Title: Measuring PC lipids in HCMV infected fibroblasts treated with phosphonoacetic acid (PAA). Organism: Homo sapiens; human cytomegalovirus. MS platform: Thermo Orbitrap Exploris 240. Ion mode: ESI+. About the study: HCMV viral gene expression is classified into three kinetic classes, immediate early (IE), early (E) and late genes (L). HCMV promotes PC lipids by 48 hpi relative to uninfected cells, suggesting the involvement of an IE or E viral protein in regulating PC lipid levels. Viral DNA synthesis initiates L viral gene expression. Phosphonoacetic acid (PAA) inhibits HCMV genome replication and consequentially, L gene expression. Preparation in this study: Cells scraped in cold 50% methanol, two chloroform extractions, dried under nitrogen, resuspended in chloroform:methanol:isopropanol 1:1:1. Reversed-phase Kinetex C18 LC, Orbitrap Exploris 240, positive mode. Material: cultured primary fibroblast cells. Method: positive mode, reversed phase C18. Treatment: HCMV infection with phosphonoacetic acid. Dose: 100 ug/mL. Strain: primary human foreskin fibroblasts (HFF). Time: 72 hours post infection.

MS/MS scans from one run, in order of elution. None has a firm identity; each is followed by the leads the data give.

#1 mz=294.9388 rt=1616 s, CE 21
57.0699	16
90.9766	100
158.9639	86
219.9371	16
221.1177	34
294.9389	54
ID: Likely salt cluster ion: C4H4O8Na5+.

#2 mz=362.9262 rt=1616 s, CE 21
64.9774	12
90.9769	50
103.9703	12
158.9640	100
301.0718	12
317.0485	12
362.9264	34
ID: Likely salt cluster ion: C5HO6F6Na4+.

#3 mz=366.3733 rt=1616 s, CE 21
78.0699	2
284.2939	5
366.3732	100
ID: Best ion formula, uncertain: C24H48NO+. A better scan would help confirm this.
Peak formulas, by exact mass: 284.2939 C18H38NO+ (C6H10 lost) | 366.3732 C24H48NO+ precursor

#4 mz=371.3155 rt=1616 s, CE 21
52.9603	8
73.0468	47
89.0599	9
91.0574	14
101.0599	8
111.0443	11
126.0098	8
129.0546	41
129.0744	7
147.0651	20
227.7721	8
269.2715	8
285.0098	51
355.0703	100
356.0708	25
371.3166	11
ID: Likely siloxane background ion. The spectrum may be mixed.

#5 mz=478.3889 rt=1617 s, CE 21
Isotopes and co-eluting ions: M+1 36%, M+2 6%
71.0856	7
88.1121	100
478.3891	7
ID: Best ion formula, uncertain: C29H52NO4+.
Peak formulas, by exact mass: 71.0856 C5H11+ | 88.1121 C5H14N+ | 478.3891 C29H52NO4+ precursor

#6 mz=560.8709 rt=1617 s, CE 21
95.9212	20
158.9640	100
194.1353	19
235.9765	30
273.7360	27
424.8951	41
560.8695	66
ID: Likely inorganic or metal-containing ion.

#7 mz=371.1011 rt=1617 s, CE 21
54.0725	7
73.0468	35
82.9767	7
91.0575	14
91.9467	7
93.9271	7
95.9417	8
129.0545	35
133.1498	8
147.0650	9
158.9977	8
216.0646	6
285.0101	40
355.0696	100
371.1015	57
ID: Likely siloxane background ion. The spectrum may be mixed.

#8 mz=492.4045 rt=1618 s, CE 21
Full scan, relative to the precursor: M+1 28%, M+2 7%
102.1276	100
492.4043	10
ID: [M+H]+ of C30H53NO4; best candidate, uncertain: CCCCCCNC(=O)CCC(C)C1CCC2C3C(O)CC4CC(O)CCC4(C)C3CC(O)C12C.
Structure candidates for C30H53NO4 [M+H]+, most likely first: CCCCCCNC(=O)CCC(C)C1CCC2C3C(O)CC4CC(O)CCC4(C)C3CC(O)C12C, p=0.51 | CCCCCCNC(=O)CCC(C)C1CCC2C3C(O)C(O)C4CC(O)CCC4(C)C3CCC12C (in silico), p=0.04 | none of these, p=0.45
Peak formulas, by exact mass: 102.1276 C6H16N+ | 492.4043 C30H54NO4+ precursor

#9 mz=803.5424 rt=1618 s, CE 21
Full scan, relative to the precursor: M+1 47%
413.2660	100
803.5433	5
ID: Best ion formula, uncertain: C48H76NaO8+.
Peak formulas, by exact mass: 413.2660 C24H38NaO4+ | 803.5433 C48H76NaO8+ precursor

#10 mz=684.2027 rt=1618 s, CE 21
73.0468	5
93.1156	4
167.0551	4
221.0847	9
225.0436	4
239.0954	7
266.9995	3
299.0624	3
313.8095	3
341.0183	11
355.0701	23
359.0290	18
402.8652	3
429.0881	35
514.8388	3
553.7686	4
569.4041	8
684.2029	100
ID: Likely siloxane background ion.

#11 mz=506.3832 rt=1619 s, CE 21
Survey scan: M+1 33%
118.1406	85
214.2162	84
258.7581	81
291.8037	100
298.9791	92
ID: Composition C30H52NO5+; not identified further. A better scan would help confirm this. Some main peaks are unassigned, so the spectrum may be mixed.

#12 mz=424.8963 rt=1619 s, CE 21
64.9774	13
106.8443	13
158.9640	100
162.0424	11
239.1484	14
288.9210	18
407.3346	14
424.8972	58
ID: Likely inorganic or metal-containing ion. A better scan would help confirm this.

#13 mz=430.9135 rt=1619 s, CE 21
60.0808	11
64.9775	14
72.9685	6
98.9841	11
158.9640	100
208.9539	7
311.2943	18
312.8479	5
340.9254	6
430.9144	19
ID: Likely inorganic or metal-containing ion. The spectrum may be mixed.

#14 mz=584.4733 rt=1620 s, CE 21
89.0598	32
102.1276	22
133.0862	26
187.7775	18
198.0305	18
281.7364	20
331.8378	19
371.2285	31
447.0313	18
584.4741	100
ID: Best ion formula, uncertain: C30H66NO9+.
Peak formulas, by exact mass: 89.0598 C4H9O2+ | 133.0862 C6H13O3+ | 371.2285 C16H35O9+ | 584.4741 C30H66NO9+ precursor

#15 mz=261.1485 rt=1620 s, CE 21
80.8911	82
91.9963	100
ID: Composition C16H21O3+; not identified further. A better scan would help confirm this.

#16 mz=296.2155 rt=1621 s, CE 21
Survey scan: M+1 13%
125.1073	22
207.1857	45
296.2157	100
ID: Ranked ion formulas (unconfirmed): C16H30N3S+ (64% of fragment height). If C16H30N3S+: peaks explained: 207.1857 C13H23N2+, 125.1073 C7H13N2+.

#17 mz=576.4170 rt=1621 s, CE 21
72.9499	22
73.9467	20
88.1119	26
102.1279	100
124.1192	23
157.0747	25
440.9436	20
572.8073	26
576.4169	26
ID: Unassigned.

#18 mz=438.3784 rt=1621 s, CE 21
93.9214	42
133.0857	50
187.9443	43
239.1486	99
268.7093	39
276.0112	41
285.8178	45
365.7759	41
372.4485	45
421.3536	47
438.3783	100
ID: Best ion formula, uncertain: C23H52NO6+. A better scan would help confirm this.

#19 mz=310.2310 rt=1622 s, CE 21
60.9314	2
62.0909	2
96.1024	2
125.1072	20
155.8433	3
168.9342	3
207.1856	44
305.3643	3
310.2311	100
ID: Best ion formula, uncertain: C17H32N3S+. A better scan would help confirm this.
Peak formulas, by exact mass: 125.1072 C7H13N2+ | 207.1856 C13H23N2+ | 310.2311 C17H32N3S+ precursor

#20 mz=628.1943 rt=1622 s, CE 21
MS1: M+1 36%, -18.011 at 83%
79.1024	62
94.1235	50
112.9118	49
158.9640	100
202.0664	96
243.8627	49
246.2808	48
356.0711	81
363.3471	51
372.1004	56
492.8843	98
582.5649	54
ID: Likely siloxane background ion. A better scan would help confirm this.

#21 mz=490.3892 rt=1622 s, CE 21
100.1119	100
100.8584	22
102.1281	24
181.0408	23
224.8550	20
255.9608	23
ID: Best ion formula, uncertain: C30H52NO4+.
Peak formulas, by exact mass: 100.1119 C6H14N+ | 102.1281 C6H16N+

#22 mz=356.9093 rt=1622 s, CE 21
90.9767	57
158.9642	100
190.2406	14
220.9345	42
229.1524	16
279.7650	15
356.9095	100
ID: Likely inorganic or metal-containing ion.

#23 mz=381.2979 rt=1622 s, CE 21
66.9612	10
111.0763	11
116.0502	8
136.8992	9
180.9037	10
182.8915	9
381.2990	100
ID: Best ion formula, uncertain: C21H42NaO4+. This ion alone may not settle the call.

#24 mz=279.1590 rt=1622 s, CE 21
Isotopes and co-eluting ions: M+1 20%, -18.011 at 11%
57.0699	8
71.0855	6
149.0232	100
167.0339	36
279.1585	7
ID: [M+H]+ of C16H22O4; best candidate, uncertain: MEHP, CCCCC(CC)COC(=O)c1ccccc1C(=O)O. Likely class: Benzene and substituted derivatives.
Structure candidates for C16H22O4 [M+H]+, most likely first: MEHP, CCCCC(CC)COC(=O)c1ccccc1C(=O)O, p=0.67 | Octyl hydrogen phthalate, CCCCCCCCOC(=O)c1ccccc1C(=O)O, p=0.04 | none of these, p=0.29
Peak formulas, by exact mass: 57.0699 C4H9+ | 71.0855 C5H11+ | 149.0232 C8H5O3+ | 167.0339 C8H7O4+ | 279.1585 C16H23O4+ precursor

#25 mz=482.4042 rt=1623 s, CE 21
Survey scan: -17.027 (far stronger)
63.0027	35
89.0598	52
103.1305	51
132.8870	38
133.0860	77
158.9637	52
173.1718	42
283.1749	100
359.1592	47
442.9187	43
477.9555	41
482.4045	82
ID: Composition C25H56NO7+; not identified further. A better scan would help confirm this. Some main peaks are unassigned, so the spectrum may be mixed.
